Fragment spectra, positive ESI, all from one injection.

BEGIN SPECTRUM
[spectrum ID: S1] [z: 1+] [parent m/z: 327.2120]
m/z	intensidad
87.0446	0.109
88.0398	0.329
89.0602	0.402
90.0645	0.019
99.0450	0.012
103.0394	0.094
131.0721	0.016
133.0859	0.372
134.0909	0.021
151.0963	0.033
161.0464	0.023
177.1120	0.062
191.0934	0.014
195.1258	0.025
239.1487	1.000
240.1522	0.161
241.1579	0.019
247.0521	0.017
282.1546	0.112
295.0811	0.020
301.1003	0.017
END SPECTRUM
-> Fragment formulas: 282.1546 C11H24NO7+, 239.1487 C10H23O6+, 89.0602 C4H9O2+, 88.0398 C3H6NO2+. Likely formula C13H27NO7 ([M+NH4]+, ion C13H31N2O7+). RT = 88 s

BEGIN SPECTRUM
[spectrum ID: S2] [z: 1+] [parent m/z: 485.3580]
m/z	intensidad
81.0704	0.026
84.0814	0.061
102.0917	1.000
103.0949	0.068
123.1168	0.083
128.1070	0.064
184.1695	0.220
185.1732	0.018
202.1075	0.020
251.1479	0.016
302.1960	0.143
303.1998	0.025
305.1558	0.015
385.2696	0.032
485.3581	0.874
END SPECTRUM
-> Peaks explained: 302.1960 C15H28NO5+, 184.1695 C11H22NO+, 128.1070 C7H14NO+, 123.1168 C9H15+, 102.0917 C5H12NO+, 84.0814 C5H10N+. Likely CC1(C)CC(OC(=O)CCC(=O)OC2CC(C)(C)N(CCO)C(C)(C)C2)CC(C)(C)N1CCO (C26H48N2O6, [M+H]+). RT = 88 s.
Possible structures for C26H48N2O6 [M+H]+ (probability): CC1(C)CC(OC(=O)CCC(=O)OC2CC(C)(C)N(CCO)C(C)(C)C2)CC(C)(C)N1CCO, p=0.72; CCON1C(C)(C)CC(OC(=O)CCC(=O)OC2CC(C)(C)N(OCC)C(C)(C)C2)CC1(C)C, p=0.04; other, p=0.24

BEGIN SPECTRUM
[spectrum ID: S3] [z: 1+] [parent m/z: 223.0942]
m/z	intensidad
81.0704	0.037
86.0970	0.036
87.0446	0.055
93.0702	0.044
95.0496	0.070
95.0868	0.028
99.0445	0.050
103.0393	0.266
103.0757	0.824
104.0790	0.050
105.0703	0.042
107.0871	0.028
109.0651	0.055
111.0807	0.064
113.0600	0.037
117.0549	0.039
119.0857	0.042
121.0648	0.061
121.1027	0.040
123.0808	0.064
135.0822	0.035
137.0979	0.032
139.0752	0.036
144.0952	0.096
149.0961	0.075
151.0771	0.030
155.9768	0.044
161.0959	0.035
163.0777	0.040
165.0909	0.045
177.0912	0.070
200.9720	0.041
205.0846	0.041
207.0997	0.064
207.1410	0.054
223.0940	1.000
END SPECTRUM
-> Ion formula probably C10H16NaO4+. This scan alone may not settle the call. RT = 89 s

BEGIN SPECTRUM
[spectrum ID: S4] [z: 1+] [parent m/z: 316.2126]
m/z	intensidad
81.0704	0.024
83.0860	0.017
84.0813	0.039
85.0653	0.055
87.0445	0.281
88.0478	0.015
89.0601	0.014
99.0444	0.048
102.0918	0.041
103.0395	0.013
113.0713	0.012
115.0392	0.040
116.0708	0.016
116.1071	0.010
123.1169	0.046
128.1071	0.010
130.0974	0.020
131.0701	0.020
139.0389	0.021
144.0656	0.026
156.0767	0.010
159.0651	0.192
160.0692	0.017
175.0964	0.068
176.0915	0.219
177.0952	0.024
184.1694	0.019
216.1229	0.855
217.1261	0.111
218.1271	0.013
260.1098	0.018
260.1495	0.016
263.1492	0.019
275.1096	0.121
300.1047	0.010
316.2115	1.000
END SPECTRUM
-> Main product ions: 216.1229 C10H18NO4+, 176.0915 C7H14NO4+, 175.0964 C8H15O4+, 159.0651 C7H11O4+, 87.0445 C4H7O2+, 85.0653 C5H9O+. [M+H]+ of C16H29NO5; best candidate, uncertain: COC(=O)CCC(=O)OCCN1C(C)(C)CC(O)CC1(C)C. RT = 90 s.
Possible structures for C16H29NO5 [M+H]+ (probability): COC(=O)CCC(=O)OCCN1C(C)(C)CC(O)CC1(C)C, p=0.62; C=C(CC(=O)OC)OOCCN1C(C)(C)CC(O)CC1(C)C, p=0.06; COC(=O)CCC(=O)OCCN1C(C)(C)CCC(O)C1(C)C, p=0.03; other, p=0.29

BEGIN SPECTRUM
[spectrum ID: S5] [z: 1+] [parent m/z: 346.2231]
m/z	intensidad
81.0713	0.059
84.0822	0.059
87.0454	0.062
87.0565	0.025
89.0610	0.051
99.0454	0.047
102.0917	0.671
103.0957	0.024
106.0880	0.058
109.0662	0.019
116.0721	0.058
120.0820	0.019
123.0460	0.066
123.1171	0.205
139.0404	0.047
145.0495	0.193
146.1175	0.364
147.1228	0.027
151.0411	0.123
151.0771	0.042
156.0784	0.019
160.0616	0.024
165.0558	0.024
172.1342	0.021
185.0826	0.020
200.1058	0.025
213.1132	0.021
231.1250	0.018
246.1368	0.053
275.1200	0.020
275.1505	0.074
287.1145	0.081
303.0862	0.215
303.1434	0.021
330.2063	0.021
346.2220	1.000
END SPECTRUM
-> Likely formula C17H31NO6 ([M+H]+, ion C17H32NO6+). This scan alone may not settle the call. RT = 92 s.
Possible structures for C17H31NO6 [M+H]+ (probability): CC1(C)CC(OC(=O)CCC(=O)OCCO)CC(C)(C)N1CCO (in silico), p=0.11; CC1(C)CC(OCCOC(=O)CCC(=O)O)CC(C)(C)N1CCO (in silico), p=0.04; other, p=0.85

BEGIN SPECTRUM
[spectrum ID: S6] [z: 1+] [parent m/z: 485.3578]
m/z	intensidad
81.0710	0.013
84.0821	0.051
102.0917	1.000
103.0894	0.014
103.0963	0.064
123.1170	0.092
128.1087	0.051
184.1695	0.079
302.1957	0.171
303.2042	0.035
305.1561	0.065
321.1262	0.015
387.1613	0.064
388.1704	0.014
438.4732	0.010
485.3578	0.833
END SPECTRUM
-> Fragments: 302.1957 C15H28NO5+, 123.1170 C9H15+, 102.0917 C5H12NO+. Likely CC1(C)CC(OC(=O)CCC(=O)OC2CC(C)(C)N(CCO)C(C)(C)C2)CC(C)(C)N1CCO (C26H48N2O6, [M+H]+). Likely class: Piperidines. RT = 94 s.
Possible structures for C26H48N2O6 [M+H]+ (probability): CC1(C)CC(OC(=O)CCC(=O)OC2CC(C)(C)N(CCO)C(C)(C)C2)CC(C)(C)N1CCO, p=0.72; CCON1C(C)(C)CC(OC(=O)CCC(=O)OC2CC(C)(C)N(OCC)C(C)(C)C2)CC1(C)C, p=0.04; other, p=0.24

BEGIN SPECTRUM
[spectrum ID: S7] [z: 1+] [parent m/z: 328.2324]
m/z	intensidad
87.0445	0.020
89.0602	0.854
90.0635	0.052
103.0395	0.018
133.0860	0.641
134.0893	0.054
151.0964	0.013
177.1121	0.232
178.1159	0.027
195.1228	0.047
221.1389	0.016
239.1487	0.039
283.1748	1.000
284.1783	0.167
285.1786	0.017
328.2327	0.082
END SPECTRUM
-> Fragment formulas: 283.1748 C12H27O7+, 195.1228 C8H19O5+, 89.0602 C4H9O2+. [M+NH4]+ of C14H30O7; best candidate, uncertain: CCOCCOCCOCCOCCOCCOCCO. RT = 94 s.
Possible structures for C14H30O7 [M+NH4]+ (probability): CCOCCOCCOCCOCCOCCOCCO, p=0.62; other, p=0.38

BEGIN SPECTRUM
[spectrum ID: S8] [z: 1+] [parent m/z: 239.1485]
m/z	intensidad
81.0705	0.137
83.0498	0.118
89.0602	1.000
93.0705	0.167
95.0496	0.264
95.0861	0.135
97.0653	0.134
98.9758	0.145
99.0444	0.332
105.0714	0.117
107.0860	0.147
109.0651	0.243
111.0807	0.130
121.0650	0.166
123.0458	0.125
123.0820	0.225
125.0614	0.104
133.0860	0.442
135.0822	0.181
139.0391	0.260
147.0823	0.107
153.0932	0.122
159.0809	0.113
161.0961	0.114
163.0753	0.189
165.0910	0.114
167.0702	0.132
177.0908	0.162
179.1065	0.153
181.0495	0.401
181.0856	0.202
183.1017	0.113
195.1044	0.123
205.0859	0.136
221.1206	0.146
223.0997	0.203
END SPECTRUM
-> Ion formula probably C10H23O6+. This scan alone may not settle the call. RT = 97 s

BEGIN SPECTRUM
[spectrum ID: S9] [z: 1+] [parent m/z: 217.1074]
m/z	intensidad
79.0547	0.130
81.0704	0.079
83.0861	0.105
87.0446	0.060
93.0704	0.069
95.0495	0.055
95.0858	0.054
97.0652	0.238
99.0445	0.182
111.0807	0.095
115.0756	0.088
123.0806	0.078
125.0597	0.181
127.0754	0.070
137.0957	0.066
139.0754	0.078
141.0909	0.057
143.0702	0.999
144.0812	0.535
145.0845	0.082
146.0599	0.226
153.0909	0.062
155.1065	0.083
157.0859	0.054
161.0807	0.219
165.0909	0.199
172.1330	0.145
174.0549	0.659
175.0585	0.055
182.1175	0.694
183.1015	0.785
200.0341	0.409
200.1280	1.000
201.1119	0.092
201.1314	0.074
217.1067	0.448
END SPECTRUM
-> Ion formula probably C10H17O5+. This scan alone may not settle the call. Some main peaks are unassigned, so the spectrum may be mixed. RT = 100 s

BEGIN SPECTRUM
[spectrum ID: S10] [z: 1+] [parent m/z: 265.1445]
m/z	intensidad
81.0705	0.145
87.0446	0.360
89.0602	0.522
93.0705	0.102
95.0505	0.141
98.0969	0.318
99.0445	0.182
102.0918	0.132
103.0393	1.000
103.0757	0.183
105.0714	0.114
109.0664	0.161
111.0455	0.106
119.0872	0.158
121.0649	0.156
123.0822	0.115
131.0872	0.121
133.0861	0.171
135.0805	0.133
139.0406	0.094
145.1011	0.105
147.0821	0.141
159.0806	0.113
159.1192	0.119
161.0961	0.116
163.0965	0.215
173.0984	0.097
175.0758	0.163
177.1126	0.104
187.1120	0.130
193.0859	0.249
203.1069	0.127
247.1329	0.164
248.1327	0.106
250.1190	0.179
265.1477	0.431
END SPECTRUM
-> Likely formula C15H20O4 ([M+H]+, ion C15H21O4+). This scan alone may not settle the call. RT = 101 s

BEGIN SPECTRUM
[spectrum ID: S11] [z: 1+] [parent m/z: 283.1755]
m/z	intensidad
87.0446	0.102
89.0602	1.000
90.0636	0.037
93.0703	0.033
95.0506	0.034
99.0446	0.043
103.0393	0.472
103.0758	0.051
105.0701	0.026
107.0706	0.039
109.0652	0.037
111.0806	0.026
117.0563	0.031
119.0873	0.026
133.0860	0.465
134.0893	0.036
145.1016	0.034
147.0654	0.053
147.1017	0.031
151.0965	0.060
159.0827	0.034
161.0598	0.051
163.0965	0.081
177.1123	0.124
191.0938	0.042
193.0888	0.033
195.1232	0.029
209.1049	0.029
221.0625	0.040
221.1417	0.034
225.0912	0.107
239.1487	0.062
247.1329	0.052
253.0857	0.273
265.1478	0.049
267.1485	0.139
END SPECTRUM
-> Likely Hexaethylene glycol, OCCOCCOCCOCCOCCOCCO (C12H26O7, [M+H]+). This scan alone may not settle the call. RT = 102 s.
Possible structures for C12H26O7 [M+H]+ (probability): Hexaethylene glycol, OCCOCCOCCOCCOCCOCCO, p=0.76; other, p=0.24

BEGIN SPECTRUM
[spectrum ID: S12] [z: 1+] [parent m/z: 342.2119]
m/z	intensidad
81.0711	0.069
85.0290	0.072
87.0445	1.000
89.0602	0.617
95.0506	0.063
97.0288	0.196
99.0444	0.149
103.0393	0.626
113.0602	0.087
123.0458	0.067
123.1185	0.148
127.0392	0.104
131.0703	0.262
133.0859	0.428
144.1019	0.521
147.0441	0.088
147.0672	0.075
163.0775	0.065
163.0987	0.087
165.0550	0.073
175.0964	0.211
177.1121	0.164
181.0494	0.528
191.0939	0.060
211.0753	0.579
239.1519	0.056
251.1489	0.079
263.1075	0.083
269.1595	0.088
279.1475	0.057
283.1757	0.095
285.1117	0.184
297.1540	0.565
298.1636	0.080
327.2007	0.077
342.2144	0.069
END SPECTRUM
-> Peaks explained: 103.0393 C4H7O3+, 89.0602 C4H9O2+, 87.0445 C4H7O2+. Ion formula probably C14H32NO8+. RT = 104 s

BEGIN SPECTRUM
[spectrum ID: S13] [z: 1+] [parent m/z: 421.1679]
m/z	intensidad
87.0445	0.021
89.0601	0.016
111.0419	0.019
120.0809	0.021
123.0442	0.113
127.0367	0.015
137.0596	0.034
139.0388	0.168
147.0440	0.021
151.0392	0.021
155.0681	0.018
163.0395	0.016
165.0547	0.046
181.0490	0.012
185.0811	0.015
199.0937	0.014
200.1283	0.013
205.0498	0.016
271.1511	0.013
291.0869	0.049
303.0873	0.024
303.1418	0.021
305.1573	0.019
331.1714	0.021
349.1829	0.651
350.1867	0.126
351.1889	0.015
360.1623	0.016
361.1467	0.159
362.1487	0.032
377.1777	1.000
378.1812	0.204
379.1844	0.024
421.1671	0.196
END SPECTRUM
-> Fragment formulas: 377.1777 C15H30NaO9+, 361.1467 C14H26NaO9+, 349.1829 C14H30NaO8+, 139.0388 C7H7O3+. Likely formula C16H30O11 ([M+Na]+, ion C16H30NaO11+). RT = 105 s

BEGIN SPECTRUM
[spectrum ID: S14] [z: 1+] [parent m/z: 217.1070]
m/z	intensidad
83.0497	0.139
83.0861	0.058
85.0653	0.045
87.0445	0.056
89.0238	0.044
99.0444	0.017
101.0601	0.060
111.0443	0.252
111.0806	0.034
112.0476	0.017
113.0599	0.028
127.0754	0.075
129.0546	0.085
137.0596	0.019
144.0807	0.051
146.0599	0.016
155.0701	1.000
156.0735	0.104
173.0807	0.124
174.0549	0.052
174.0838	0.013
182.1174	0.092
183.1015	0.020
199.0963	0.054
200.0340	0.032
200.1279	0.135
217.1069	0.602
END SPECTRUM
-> Fragment formulas: 173.0807 C8H13O4+, 155.0701 C8H11O3+, 129.0546 C6H9O3+, 127.0754 C7H11O2+, 111.0443 C6H7O2+, 83.0497 C5H7O+. Ion formula probably C10H17O5+. RT = 106 s

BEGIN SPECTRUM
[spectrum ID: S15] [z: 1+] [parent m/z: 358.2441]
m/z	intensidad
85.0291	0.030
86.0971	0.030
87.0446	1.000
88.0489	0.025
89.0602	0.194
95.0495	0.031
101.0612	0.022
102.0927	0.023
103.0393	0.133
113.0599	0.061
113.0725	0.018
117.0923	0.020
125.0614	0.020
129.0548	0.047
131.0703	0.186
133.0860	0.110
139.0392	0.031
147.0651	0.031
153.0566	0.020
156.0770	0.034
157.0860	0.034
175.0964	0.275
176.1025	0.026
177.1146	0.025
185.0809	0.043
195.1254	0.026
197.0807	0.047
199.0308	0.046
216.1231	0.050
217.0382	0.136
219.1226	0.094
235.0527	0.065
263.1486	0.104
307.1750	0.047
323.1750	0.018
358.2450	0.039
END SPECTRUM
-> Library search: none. No confident formula. By mass alone: 103.0393 C4H7O3+, 89.0602 C4H9O2+, 87.0446 C4H7O2+. RT = 107 s

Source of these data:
Organism: Homo sapiens
Mass spectrometer: Q Exactive
Preparation in this study: Swab extracts analysed by LC-MS/MS on a Q Exactive.
Study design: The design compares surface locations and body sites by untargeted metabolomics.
Material: skin swab
Area: right
Project: MS Human habitat Group 3
